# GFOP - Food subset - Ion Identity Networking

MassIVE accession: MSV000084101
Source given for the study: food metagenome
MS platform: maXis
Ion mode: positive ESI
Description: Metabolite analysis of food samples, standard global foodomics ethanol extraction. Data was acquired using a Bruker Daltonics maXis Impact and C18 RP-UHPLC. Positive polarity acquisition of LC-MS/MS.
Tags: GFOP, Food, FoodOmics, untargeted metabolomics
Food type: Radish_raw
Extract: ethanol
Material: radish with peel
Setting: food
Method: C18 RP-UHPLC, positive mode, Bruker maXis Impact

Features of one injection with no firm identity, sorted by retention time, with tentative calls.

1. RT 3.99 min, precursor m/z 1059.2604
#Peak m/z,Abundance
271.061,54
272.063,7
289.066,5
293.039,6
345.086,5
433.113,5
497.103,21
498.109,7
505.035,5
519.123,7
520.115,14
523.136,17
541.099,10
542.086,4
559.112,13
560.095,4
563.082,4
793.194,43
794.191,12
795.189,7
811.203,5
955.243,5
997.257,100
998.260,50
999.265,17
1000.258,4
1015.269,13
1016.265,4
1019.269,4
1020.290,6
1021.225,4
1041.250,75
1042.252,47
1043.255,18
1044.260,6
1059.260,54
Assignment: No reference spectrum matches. Formula: undetermined. Losses from the precursor: H2O to 1041.250, CO2 to 1015.269.

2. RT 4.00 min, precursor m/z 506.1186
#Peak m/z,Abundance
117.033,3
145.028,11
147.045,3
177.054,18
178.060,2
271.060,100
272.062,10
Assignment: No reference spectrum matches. Formula: undetermined.

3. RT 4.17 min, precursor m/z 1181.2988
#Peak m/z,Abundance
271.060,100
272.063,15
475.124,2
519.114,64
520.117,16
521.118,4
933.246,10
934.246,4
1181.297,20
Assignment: Likely formula C55H57O29 ([M]+, ion C55H57O29+). Class: Flavonoids.
Peak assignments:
1181.297 precursor
933.246 C46H45O21+
519.114 C24H23O13+
271.060 C15H11O5+
Possible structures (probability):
COc1cc(C=CC(=O)OCC2OC(Oc3cc4c(OC5OC(COC(=O)CC(=O)O)C(O)C(O)C5O)cc(O)cc4[o+]c3-c3ccc(O)cc3)C(OC3OC(COC(=O)C=Cc4ccc(O)c(O)c4)C(O)C(O)C3O)C(O)C2O)ccc1O as [M]+ 0.30
COc1cc(C=CC(=O)OC2C(OC3C(Oc4cc5c(OC6OC(COC(=O)CC(=O)O)C(O)C(O)C6O)cc(=O)cc-5oc4-c4ccc(O)cc4)OC(COC(=O)C=Cc4ccc(O)c(O)c4)C(O)C3O)OCC(O)C2O)cc(OC)c1O as [M+H]+ 0.13
COc1cc(C=CC(=O)OCC2OC(OC3C(Oc4cc5c(OC6OC(COC(=O)CC(=O)O)C(O)C(O)C6O)cc(O)cc5[o+]c4-c4ccc(O)cc4)OC(COC(=O)C=Cc4ccc(O)c(O)c4)C(O)C3O)C(O)C(O)C2O)ccc1O as [M]+ (in silico) 0.04
none of these 0.53

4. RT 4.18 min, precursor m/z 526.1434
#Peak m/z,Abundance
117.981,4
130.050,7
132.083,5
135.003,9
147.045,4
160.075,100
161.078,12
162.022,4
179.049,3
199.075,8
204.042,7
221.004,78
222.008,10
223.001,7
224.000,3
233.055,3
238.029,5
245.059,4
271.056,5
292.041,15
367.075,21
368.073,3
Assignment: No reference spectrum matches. Formula: undetermined. Low-mass fragments fit 160.075 C10H10NO+, 130.050 C5H8NO3+.

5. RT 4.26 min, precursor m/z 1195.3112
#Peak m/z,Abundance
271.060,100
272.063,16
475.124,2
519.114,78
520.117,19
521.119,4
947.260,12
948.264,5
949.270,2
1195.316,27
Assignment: The ion is C56H59O29+.
Peak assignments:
1195.316 precursor
947.260 C47H47O21+
519.114 C24H23O13+
271.060 C15H11O5+
Possible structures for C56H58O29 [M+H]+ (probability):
COc1cc(C=CC(=O)OCC2OC(OC3C(Oc4cc5c(OC6OC(COC(=O)CC(=O)O)C(O)C(O)C6O)cc(=O)cc-5oc4-c4ccc(O)cc4)OC(COC(=O)C=Cc4ccc(O)c(OC)c4)C(O)C3O)C(O)C(O)C2O)ccc1O 0.28
COc1cc(C=CC(=O)OCC2OC(Oc3cc4c(OC5OC(COC(=O)CC(=O)O)C(O)C(O)C5O)cc(=O)cc-4oc3-c3ccc(O)cc3)C(OC3OCC(O)C(O)C3OC(=O)C=Cc3cc(OC)c(O)c(OC)c3)C(O)C2O)ccc1O 0.23
none of these 0.49

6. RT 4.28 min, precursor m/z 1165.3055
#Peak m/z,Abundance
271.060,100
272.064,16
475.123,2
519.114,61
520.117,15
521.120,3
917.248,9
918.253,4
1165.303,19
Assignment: Likely formula C55H57O28 ([M]+, ion C55H57O28+).
Peak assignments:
1165.303 precursor
917.248 C46H45O20+
519.114 C24H23O13+
271.060 C15H11O5+
Possible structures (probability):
COc1cc(C=CC(=O)OCC2OC(Oc3cc4c(OC5OC(COC(=O)CC(=O)O)C(O)C(O)C5O)cc(O)cc4[o+]c3-c3ccc(O)cc3)C(OC3OC(COC(=O)C=Cc4ccc(O)cc4)C(O)C(O)C3O)C(O)C2O)ccc1O as [M]+ 0.16
COc1cc(C=CC(=O)OCC2OC(Oc3cc4c(OC5OC(COC(=O)CC(=O)O)C(O)C(O)C5O)cc(=O)cc-4oc3-c3ccc(O)cc3)C(OC3OCC(O)C(O)C3OC(=O)C=Cc3ccc(O)c(OC)c3)C(O)C2O)ccc1O as [M+H]+ 0.06
none of these 0.78

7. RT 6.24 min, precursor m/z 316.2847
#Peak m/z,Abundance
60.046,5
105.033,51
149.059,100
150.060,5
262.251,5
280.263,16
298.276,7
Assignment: Ion formula probably C18H38NO3+. A better scan would help confirm this.

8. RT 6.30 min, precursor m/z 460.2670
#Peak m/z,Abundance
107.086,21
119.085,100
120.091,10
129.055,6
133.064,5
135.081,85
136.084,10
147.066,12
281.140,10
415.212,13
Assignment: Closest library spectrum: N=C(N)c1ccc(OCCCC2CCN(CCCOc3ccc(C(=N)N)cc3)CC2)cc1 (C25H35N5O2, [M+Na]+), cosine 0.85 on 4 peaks; too weak to name it. Formula: undetermined. Low-mass fragments fit 147.066 C6H11O4+, 135.081 C9H11O+, 129.055 C6H9O3+, 119.085 C9H11+, 107.086 C8H11+.

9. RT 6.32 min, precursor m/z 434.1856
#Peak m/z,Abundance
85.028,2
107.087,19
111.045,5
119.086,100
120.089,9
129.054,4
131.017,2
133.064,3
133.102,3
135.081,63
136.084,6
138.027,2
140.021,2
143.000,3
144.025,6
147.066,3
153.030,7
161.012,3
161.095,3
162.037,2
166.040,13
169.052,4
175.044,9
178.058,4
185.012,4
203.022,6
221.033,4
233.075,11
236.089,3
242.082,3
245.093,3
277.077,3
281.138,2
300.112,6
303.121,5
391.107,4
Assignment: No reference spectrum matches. Formula: undetermined. Low-mass fragments fit 153.030 C6H5N2O3+, 135.081 C9H11O+, 119.086 C9H11+.

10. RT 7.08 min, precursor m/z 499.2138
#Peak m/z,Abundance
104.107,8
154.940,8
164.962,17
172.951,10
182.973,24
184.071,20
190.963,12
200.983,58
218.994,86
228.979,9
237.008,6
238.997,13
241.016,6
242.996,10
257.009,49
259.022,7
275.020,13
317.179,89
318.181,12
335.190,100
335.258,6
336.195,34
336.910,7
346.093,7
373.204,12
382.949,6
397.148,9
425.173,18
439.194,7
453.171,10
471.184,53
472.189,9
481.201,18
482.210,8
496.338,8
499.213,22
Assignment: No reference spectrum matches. Formula: undetermined. Losses from the precursor: C2H4 to 471.184. Low-mass fragments fit 104.107 C5H14NO+.

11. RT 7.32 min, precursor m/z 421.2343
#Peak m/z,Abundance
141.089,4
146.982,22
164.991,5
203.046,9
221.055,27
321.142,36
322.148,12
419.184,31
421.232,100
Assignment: The ion is C18H39NaO7P+. A better scan would help confirm this.

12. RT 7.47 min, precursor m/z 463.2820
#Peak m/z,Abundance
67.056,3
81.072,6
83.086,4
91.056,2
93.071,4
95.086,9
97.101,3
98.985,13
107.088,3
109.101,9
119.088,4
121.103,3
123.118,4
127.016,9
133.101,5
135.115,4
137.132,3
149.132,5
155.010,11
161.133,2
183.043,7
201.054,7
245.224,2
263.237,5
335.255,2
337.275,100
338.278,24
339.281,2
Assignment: Tentatively CCCCCC=CCC=CCCCCCCCC(=O)OCC(O)COP(=O)(O)OCC or a related isomer (C23H43O7P, [M+H]+). Class: Glycerophospholipids.
Peak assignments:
337.275 C21H37O3+
263.237 C18H31O+
183.043 C5H12O5P+
155.010 C3H8O5P+
149.132 C11H17+
133.101 C10H13+
127.016 C2H8O4P+
109.101 C8H13+
98.985 H4O4P+
95.086 C7H11+
83.086 C6H11+
Possible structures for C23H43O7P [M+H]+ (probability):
CCCCCC=CCC=CCCCCCCCC(=O)OCC(O)COP(=O)(O)OCC 0.41
CCCCCC=CCC=CCCCCCCCC(=O)OC(CO)COP(=O)(O)OCC (in silico) 0.05
none of these 0.54

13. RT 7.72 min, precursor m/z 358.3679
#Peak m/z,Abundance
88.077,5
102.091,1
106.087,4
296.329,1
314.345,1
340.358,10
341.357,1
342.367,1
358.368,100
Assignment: The ion is C22H48NO2+. A better scan would help confirm this.
Peak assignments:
358.368 precursor
340.358 C22H46NO+ (H2O lost)
106.087 C4H12NO2+
102.091 C5H12NO+
88.077 C4H10NO+

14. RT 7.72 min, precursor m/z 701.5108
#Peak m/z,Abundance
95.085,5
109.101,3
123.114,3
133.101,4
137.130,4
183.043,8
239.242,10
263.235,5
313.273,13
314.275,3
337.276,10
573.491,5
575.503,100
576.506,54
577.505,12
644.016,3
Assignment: Tentatively 1-palmitoyl-2-linoleoyl-glycero-3-phosphoethanol, CCCCCC=CCC=CCCCCCCCC(=O)OC(COC(=O)CCCCCCCCCCCCCCC)COP(=O)(O)OCC or a related isomer (C39H73O8P, [M+H]+). Class: Glycerophospholipids.
Peak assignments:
575.503 C37H67O4+
313.273 C19H37O3+
133.101 C10H13+
Possible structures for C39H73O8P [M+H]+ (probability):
1-palmitoyl-2-linoleoyl-glycero-3-phosphoethanol, CCCCCC=CCC=CCCCCCCCC(=O)OC(COC(=O)CCCCCCCCCCCCCCC)COP(=O)(O)OCC 0.56
CCCCCC=CCC=CCCCCCCCC(=O)OCC(COP(=O)(O)OCC)OC(=O)CCCCCCCCCCCCCCC 0.13
CCCCCC=CCC=CCCCCCCCC(=O)OC(COC(=O)C(C)CCCCCCCCCCCCC)COP(=O)(O)OCC 0.03
none of these 0.28

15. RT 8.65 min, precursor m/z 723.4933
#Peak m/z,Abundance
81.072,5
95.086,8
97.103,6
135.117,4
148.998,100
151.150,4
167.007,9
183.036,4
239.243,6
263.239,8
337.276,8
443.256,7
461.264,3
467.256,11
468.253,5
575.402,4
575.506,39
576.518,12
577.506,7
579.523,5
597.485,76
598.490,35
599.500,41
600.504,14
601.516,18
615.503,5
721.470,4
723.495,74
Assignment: Tentatively CCCCCC=CCC=CCCCCCCCC(=O)OCC(COP(=O)(O)OCC)OC(=O)CCCCCCCCCCCCCCC or a related isomer (C39H73O8P, [M+Na]+). Class: Glycerophospholipids.
Peak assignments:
723.495 precursor
601.516 C37H70NaO4+
599.500 C37H68NaO4+
575.506 C37H67O4+
443.256 C23H40O6P+
167.007 C2H9NaO5P+
148.998 C2H7NaO4P+
95.086 C7H11+
Possible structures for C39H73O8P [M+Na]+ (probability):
1-palmitoyl-2-linoleoyl-glycero-3-phosphoethanol, CCCCCC=CCC=CCCCCCCCC(=O)OC(COC(=O)CCCCCCCCCCCCCCC)COP(=O)(O)OCC 0.30
CCCCCC=CCC=CCCCCCCCC(=O)OCC(COP(=O)(O)OCC)OC(=O)CCCCCCCCCCCCCCC 0.20
CCCCCC=CCC=CCCCCCCCC(=O)OC(COC(=O)C(C)CCCCCCCCCCCCC)COP(=O)(O)OCC 0.04
none of these 0.46

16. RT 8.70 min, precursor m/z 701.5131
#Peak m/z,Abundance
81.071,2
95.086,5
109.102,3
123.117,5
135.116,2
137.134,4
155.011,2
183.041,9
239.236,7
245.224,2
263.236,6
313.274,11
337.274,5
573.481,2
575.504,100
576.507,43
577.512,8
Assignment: Tentatively 1-palmitoyl-2-linoleoyl-glycero-3-phosphoethanol, CCCCCC=CCC=CCCCCCCCC(=O)OC(COC(=O)CCCCCCCCCCCCCCC)COP(=O)(O)OCC or a related isomer (C39H73O8P, [M+H]+). Class: Glycerophospholipids.
Peak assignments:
575.504 C37H67O4+
337.274 C21H37O3+
313.274 C19H37O3+
183.041 C5H12O5P+
123.117 C9H15+
95.086 C7H11+
Possible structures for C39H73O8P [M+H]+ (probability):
1-palmitoyl-2-linoleoyl-glycero-3-phosphoethanol, CCCCCC=CCC=CCCCCCCCC(=O)OC(COC(=O)CCCCCCCCCCCCCCC)COP(=O)(O)OCC 0.56
CCCCCC=CCC=CCCCCCCCC(=O)OCC(COP(=O)(O)OCC)OC(=O)CCCCCCCCCCCCCCC 0.13
CCCCCC=CCC=CCCCCCCCC(=O)OC(COC(=O)C(C)CCCCCCCCCCCCC)COP(=O)(O)OCC 0.03
none of these 0.28
